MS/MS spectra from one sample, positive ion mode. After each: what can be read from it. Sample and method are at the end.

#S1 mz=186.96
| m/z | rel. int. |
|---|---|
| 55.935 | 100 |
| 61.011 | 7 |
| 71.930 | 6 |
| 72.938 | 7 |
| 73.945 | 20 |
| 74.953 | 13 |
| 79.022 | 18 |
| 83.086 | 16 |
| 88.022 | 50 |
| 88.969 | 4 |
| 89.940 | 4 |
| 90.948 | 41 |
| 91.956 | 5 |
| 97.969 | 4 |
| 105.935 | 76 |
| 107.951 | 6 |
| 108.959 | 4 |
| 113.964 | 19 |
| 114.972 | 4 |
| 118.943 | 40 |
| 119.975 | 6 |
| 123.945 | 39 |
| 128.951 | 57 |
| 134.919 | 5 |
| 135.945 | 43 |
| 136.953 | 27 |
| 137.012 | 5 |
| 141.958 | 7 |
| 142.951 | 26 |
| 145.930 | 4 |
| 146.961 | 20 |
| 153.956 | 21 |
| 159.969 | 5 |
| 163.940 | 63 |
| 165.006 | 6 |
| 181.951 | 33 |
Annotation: Likely inorganic or metal-containing ion. tR 127 s.

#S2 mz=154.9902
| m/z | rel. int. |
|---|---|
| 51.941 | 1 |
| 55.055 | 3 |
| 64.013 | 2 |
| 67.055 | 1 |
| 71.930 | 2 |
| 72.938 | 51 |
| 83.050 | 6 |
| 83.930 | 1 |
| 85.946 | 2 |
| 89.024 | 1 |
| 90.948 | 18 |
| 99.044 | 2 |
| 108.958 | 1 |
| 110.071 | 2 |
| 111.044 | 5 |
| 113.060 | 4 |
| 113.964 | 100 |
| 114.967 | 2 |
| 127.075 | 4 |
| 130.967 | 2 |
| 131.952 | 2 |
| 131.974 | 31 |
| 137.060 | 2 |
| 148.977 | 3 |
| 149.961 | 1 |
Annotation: Likely inorganic or metal-containing ion. tR 127 s.

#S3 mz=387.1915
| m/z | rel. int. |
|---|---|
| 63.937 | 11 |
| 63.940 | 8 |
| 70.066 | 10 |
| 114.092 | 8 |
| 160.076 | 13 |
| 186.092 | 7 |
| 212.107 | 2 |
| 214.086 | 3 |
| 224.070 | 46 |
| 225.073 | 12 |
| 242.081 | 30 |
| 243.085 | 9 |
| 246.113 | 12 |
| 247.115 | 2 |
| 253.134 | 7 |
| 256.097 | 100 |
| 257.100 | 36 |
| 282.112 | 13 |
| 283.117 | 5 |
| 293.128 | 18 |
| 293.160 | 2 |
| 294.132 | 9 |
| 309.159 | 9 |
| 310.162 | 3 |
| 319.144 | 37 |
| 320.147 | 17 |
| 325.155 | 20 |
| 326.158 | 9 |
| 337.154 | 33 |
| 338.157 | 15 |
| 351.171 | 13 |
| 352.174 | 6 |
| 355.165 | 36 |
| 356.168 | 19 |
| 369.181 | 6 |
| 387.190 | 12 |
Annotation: Small ions: 114.092 C6H12NO+, 70.066 C4H8N+. tR 127 s.

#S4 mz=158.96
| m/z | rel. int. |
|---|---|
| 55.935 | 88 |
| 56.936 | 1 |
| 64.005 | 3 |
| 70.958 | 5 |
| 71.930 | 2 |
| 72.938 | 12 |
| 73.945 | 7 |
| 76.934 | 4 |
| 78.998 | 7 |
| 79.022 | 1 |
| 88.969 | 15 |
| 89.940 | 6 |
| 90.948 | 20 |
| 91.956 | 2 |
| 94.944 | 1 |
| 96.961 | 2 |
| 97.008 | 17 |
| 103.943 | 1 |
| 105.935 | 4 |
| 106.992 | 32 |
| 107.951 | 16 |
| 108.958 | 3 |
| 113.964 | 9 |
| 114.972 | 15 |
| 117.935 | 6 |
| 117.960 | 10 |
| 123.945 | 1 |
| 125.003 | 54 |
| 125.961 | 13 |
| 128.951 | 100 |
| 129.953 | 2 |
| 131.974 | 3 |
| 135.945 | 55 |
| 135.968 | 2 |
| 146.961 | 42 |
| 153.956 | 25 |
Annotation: Likely inorganic or metal-containing ion. tR 128 s.

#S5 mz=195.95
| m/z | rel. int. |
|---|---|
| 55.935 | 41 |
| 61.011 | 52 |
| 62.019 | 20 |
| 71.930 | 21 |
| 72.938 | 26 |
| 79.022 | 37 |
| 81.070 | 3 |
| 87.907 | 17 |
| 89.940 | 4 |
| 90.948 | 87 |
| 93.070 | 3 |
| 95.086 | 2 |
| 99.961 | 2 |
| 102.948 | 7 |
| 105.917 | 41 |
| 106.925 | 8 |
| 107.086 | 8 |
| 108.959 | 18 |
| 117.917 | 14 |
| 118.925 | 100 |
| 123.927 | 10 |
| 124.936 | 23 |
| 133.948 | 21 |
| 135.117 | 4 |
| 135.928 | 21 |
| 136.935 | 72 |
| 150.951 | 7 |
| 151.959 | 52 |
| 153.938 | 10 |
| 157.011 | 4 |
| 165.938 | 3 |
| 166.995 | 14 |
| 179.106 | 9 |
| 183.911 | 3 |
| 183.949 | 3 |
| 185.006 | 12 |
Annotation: Likely inorganic or metal-containing ion. tR 130 s.

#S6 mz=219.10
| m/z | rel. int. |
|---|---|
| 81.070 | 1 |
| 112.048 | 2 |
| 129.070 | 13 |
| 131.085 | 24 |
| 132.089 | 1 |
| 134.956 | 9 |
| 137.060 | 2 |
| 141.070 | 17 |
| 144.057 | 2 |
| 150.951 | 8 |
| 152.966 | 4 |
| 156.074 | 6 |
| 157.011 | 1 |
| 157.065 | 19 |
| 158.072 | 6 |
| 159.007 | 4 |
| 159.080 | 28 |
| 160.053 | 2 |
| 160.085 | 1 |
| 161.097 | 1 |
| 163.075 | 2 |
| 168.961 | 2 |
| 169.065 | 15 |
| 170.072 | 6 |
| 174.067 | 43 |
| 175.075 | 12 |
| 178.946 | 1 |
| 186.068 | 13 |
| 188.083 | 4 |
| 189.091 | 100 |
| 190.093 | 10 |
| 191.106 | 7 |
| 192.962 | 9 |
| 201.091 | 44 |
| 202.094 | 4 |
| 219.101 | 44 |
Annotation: Small ions: 141.070 C11H9+, 131.085 C10H11+, 129.070 C10H9+. tR 131 s.

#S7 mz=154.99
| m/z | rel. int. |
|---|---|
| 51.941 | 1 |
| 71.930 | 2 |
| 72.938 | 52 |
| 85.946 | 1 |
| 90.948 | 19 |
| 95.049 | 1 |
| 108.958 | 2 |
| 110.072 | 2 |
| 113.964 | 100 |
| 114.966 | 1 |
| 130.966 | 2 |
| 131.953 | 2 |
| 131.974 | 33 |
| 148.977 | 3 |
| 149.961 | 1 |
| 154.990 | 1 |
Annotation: Likely inorganic or metal-containing ion. tR 131 s.

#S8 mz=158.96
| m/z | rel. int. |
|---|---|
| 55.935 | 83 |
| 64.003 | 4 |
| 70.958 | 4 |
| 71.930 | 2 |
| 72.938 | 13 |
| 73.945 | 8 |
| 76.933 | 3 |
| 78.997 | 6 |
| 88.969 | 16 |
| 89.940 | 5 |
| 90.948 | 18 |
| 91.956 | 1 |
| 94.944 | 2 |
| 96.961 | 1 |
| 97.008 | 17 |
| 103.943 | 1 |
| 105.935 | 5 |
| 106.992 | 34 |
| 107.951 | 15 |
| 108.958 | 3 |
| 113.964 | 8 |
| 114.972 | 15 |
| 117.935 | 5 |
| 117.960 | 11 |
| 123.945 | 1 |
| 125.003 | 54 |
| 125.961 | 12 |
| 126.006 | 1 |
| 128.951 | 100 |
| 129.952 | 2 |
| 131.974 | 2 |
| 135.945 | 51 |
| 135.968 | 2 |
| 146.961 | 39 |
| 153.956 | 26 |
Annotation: Likely inorganic or metal-containing ion. tR 131 s.

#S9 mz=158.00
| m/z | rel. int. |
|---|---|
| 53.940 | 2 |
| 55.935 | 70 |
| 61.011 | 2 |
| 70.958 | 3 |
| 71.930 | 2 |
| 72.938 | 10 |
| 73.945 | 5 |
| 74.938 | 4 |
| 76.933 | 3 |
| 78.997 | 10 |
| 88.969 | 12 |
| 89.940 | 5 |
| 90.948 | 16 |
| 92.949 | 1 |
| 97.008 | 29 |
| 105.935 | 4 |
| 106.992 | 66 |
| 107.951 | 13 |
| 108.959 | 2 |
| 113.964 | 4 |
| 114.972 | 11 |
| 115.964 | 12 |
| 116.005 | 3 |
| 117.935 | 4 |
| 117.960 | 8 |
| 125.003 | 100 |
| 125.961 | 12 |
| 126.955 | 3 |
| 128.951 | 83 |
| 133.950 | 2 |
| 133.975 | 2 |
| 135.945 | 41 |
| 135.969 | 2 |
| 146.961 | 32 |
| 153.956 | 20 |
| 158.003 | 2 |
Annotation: Likely inorganic or metal-containing ion. tR 132 s.

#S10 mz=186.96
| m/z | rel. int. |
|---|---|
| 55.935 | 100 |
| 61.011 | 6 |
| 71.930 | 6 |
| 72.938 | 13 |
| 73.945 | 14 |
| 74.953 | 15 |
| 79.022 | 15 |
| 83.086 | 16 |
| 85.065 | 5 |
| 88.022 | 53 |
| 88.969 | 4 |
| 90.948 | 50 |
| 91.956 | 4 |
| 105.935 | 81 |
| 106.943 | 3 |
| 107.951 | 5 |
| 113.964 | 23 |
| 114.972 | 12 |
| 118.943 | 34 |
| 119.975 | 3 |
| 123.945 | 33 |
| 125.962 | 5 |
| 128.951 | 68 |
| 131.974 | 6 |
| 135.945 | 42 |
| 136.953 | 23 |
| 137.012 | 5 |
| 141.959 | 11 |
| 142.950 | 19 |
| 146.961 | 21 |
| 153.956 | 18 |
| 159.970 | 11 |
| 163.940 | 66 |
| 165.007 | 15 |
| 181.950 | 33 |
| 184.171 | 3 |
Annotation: Likely inorganic or metal-containing ion. tR 132 s.

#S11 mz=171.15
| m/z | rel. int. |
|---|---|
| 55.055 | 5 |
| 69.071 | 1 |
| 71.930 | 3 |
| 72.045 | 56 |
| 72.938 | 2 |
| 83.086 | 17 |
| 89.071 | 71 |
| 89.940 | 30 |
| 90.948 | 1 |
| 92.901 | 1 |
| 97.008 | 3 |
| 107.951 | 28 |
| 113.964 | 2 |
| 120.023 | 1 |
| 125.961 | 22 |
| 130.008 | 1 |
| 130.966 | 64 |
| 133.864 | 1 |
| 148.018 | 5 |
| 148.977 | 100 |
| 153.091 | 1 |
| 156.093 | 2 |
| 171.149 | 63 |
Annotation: Small ions: 89.071 C3H9N2O+, 83.086 C6H11+, 72.045 C3H6NO+, 55.055 C4H7+. tR 132 s.

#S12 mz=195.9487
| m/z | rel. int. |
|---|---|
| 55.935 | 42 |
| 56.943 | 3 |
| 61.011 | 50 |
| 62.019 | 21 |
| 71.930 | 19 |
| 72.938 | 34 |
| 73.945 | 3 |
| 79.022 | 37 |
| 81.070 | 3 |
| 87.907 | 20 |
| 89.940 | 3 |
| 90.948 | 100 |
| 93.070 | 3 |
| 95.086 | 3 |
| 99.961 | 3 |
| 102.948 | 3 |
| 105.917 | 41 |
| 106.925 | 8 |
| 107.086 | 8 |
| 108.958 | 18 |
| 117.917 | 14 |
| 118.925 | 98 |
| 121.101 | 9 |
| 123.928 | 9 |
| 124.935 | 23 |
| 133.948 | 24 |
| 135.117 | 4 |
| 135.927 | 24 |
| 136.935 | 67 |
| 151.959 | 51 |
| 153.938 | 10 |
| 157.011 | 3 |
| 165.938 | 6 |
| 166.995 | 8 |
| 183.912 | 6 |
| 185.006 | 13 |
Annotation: Likely inorganic or metal-containing ion. tR 134 s.

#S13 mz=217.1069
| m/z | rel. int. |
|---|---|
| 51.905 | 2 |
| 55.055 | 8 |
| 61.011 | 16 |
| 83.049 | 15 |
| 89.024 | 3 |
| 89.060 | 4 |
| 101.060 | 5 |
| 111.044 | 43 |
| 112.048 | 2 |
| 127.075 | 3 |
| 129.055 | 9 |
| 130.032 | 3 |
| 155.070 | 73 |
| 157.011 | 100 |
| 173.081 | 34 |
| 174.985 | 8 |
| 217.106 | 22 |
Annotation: Small ions: 111.044 C6H7O2+, 101.060 C5H9O2+, 83.049 C5H7O+, 55.055 C4H7+. tR 134 s.

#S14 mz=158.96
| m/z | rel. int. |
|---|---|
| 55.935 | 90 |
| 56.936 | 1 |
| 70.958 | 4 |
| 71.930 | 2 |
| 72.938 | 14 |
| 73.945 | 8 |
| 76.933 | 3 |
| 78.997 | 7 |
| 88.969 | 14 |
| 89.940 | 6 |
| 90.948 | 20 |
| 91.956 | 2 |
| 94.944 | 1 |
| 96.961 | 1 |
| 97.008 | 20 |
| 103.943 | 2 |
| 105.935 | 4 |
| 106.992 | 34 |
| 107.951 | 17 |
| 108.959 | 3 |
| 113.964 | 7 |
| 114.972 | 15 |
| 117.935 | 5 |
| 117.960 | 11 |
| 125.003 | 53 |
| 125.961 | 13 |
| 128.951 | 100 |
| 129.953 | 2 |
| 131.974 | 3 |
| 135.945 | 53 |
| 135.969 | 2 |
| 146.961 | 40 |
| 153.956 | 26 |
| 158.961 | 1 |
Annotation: Likely inorganic or metal-containing ion. tR 135 s.

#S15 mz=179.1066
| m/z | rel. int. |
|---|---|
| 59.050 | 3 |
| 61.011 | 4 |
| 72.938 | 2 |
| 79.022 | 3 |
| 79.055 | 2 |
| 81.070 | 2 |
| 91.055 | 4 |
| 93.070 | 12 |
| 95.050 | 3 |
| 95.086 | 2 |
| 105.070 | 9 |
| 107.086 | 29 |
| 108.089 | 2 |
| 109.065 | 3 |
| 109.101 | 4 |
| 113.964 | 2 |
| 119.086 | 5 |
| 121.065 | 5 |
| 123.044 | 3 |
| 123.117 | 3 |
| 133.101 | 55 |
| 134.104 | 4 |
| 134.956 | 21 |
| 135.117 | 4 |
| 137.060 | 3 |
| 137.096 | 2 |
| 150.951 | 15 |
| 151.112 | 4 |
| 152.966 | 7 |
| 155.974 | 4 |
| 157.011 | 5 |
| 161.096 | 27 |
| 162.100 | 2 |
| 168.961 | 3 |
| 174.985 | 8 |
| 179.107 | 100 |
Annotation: Small ions: 121.065 C8H9O+, 119.086 C9H11+, 107.086 C8H11+, 105.070 C8H9+, 93.070 C7H9+. tR 136 s.

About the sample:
Organism or sample type: Euphorbiaceae
MS platform: Q-Exactive Plus
Preparation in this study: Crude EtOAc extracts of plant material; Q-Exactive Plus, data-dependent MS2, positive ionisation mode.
Method: Q-Exactive Plus, ddMS2, positive mode
Extract: ethyl acetate
Setting: New Caledonia
Material: plant crude extract
Dataset: New Caledonian Euphorbiaceae part1
